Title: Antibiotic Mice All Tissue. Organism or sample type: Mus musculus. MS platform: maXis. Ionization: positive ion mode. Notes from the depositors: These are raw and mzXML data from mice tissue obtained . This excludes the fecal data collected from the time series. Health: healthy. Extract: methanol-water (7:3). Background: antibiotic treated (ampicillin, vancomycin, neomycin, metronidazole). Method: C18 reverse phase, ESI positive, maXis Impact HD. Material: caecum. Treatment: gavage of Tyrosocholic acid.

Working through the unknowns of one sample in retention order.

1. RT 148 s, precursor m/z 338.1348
m/z 84.0448: 17 (C4H6NO+) | 84.0806: 10 (C5H10N+) | 103.0554: 8 | 110.0696: 13 | 120.0812: 100 | 128.0789: 8 | 130.0632: 23 (C7H9NNa+) | 136.0699: 13 | 152.0812: 9 | 155.0820: 8 | 158.0869: 11 | 167.0781: 7 | 178.0744: 21 | 208.0836: 12.
Best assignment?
Tentative composition C18H21NNaO4+. Estimated probability 0.54.

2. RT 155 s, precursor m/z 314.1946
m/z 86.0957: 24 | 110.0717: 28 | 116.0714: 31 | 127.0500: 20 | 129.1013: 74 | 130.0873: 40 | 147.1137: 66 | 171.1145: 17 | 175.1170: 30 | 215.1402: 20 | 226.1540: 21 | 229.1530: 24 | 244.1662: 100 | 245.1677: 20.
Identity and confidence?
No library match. No formula scored well. By mass alone: 86.0957 C5H12N+. Commonly read as 86.0957 (leucine or isoleucine immonium), though other structures fit.

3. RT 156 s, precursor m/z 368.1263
m/z 106.0657: 65 (C7H8N+) | 110.0725: 100 | 114.0391: 37 | 120.0816: 25 | 128.0527: 66 (C6H10NS+) | 132.0816: 22 | 134.0630: 25 (C5H12NOS+) | 147.0906: 26 (C9H11N2+) | 160.0417: 85 (C6H10NO2S+) | 164.1144: 26 | 174.0581: 48 (C7H12NO2S+) | 189.0712: 39 | 216.0811: 28 | 227.1210: 22 (C11H19N2OS+).
Annotation?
Ion C16H22N3O5S+, likely [M+H]+ of C16H21N3O5S; structure open. Estimated probability 0.76.
Structure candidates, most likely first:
  0.21 CC1(C)SC(C(NC(=O)C(N)c2ccccc2)C(=O)O)NC1C(=O)O as [M+H]+
  0.12 CC1(C)SC(C(C=O)NC(=O)C(N)c2ccc(O)cc2)NC1C(=O)O as [M+H]+
  0.04 CC1(C)SC(C(NC(=O)C(N)c2ccccc2)C2OO2)NC1C(=O)O as [M+H]+
  0.04 CC1(C)SC2C(NC(=O)C(O)c3ccccc3)C(=O)N2C1C(=O)O as [M+NH4]+
  0.59 none of these

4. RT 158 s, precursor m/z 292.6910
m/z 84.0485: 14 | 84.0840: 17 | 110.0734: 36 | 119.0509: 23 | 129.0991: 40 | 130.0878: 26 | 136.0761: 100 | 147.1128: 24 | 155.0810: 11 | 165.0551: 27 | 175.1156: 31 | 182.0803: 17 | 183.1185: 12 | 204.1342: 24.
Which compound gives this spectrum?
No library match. No formula scored well.

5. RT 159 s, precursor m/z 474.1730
m/z 132.0454: 8 | 194.0663: 4 | 198.1128: 4 | 201.1225: 4 | 242.0908: 3 | 244.1092: 5 | 259.1176: 17 | 284.1134: 11 | 302.1252: 19 | 303.1281: 4 | 327.1201: 45 | 328.1198: 9 (C19H14N5O+) | 345.1307: 100 (C15H17N6O4+) | 346.1329: 19.
What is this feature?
Likely Folinic acid, Nc1nc(=O)c2c([nH]1)NCC(CNc1ccc(C(=O)NC(CCC(=O)O)C(=O)O)cc1)N2C=O (C20H23N7O7, [M+H]+). Estimated probability 0.74.
Structure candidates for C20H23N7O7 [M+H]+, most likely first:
  0.74 Folinic acid, Nc1nc(=O)c2c([nH]1)NCC(CNc1ccc(C(=O)NC(CCC(=O)O)C(=O)O)cc1)N2C=O
  0.05 CN1C(=O)c2nc(N)nc(=O)n2CC1CNc1ccc(C(=O)NC(CCC(=O)O)C(=O)O)cc1
  0.03 10-Formyltetrahydrofolate, Nc1nc2c(c(=O)[nH]1)NC(CN(C=O)c1ccc(C(=O)NC(CCC(=O)O)C(=O)O)cc1)CN2
  0.18 none of these

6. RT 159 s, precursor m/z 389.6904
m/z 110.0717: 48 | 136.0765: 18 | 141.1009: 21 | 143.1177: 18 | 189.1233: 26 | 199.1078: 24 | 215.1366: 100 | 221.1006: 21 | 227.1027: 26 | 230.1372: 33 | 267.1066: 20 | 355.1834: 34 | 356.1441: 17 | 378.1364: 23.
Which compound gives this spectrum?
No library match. No formula scored well.

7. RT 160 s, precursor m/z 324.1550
m/z 84.0794: 5 | 103.0545: 14 (C8H7+) | 110.0708: 15 (C5H8N3+) | 115.0545: 5 (C9H7+) | 116.0711: 11 (C5H10NO2+) | 120.0812: 100 | 121.0850: 8 | 132.0829: 5 | 136.0761: 8 (C8H10NO+) | 144.0813: 10 (C10H10N+) | 159.0945: 5 | 166.0849: 19 (C9H12NO2+) | 172.0753: 8 (C11H10NO+) | 207.1127: 6 (C11H15N2O2+).
Identity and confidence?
Ion C15H22N3O5+, likely [M+H]+ of C15H21N3O5; structure open. Estimated probability 0.88.
Structure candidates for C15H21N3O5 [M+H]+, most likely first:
  0.30 Ala-Ser-Phe, CC(N)C(=O)NC(CO)C(=O)NC(Cc1ccccc1)C(=O)O
  0.05 Ser-Ala-Phe, CC(NC(=O)C(N)CO)C(=O)NC(Cc1ccccc1)C(=O)O
  0.65 none of these

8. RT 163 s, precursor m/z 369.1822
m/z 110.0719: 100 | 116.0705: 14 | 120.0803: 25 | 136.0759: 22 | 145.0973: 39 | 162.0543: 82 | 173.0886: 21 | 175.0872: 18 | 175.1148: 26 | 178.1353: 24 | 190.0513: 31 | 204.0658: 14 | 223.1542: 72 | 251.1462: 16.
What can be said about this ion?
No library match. No formula scored well. By mass alone: 136.0759 C8H10NO+, 116.0705 C5H10NO2+. Commonly read as 136.0759 (tyrosine immonium), though other structures fit.

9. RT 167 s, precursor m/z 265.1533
m/z 91.0546: 5 (C7H7+) | 93.0704: 9 (C7H9+) | 103.0549: 54 (C8H7+) | 104.0590: 11 | 110.0710: 5 | 118.0611: 3 | 120.0813: 100 | 121.0851: 11.
Best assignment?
Tentatively Phenylalanylvaline, CC(C)C(NC(=O)C(N)Cc1ccccc1)C(=O)O or a related isomer (C14H20N2O3, [M+H]+). Likely class: Carboxylic acids and derivatives. Estimated probability 0.64.
Structure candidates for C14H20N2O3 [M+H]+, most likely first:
  0.64 Phenylalanylvaline, CC(C)C(NC(=O)C(N)Cc1ccccc1)C(=O)O
  0.36 none of these

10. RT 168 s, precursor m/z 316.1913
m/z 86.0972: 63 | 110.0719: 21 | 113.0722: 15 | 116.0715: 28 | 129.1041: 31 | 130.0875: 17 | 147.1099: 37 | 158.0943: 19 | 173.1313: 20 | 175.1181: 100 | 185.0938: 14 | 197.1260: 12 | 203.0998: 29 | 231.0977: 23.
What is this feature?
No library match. No formula scored well. By mass alone: 173.1313 C13H17+, 86.0972 C5H12N+. Commonly read as 86.0972 (leucine or isoleucine immonium), though other structures fit.

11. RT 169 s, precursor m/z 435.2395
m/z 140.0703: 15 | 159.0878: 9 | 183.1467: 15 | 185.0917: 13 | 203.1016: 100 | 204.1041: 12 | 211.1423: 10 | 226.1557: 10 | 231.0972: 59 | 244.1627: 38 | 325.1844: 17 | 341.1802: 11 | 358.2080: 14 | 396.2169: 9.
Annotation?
Probably not a sample metabolite as such: magnesium adduct ion, MgC15H38N3O8Na+. Estimated probability 0.59.

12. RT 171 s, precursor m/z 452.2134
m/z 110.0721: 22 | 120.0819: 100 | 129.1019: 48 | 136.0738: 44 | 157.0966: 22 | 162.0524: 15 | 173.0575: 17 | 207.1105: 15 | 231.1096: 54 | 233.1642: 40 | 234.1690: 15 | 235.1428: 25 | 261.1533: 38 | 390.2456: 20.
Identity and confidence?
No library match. No formula scored well.

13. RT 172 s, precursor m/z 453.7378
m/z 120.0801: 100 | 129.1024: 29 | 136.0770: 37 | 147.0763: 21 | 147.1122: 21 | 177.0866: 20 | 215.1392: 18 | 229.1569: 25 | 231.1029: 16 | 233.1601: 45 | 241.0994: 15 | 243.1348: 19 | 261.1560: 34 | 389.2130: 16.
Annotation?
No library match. No formula scored well. By mass alone: 147.1122 C6H15N2O2+, 129.1024 C6H13N2O+.

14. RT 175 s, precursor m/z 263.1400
m/z 84.0800: 11 (C5H10N+) | 91.0546: 11 (C7H7+) | 103.0546: 61 (C8H7+) | 104.0584: 9 | 110.0707: 16 | 115.0541: 19 (C9H7+) | 116.0707: 11 (C5H10NO2+) | 118.0644: 11 (C8H8N+) | 120.0801: 100 | 121.0873: 8 | 130.0669: 8 | 142.0653: 26 (C10H8N+) | 170.0571: 17 | 171.0593: 11.
Annotation?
Ion C14H19N2O3+, likely [M+H]+ of C14H18N2O3; structure open. Likely class: Cinnamic acids and derivatives. A better scan would help confirm this. Estimated probability 0.80.
Structure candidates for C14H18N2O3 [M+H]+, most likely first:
  0.24 COc1cc(C=CC(=O)N2CCNCC2)ccc1O
  0.76 none of these

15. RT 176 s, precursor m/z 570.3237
m/z 155.0812: 7 (C7H11N2O2+) | 157.0979: 8 | 183.1118: 16 (C9H15N2O2+) | 186.0874: 22 (C7H12N3O3+) | 215.1382: 100 (C10H19N2O3+) | 216.1388: 13 | 228.1351: 7 | 229.1291: 17 (C9H17N4O3+) | 254.1491: 8 (C12H20N3O3+) | 257.1242: 30 (C10H17N4O4+) | 285.1560: 12 (C12H21N4O4+) | 311.1691: 8 | 328.1962: 14 | 356.1933: 12.
What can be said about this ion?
Ion C25H44N7O8+, likely [M+H]+ of C25H43N7O8; structure open. Estimated probability 0.73.
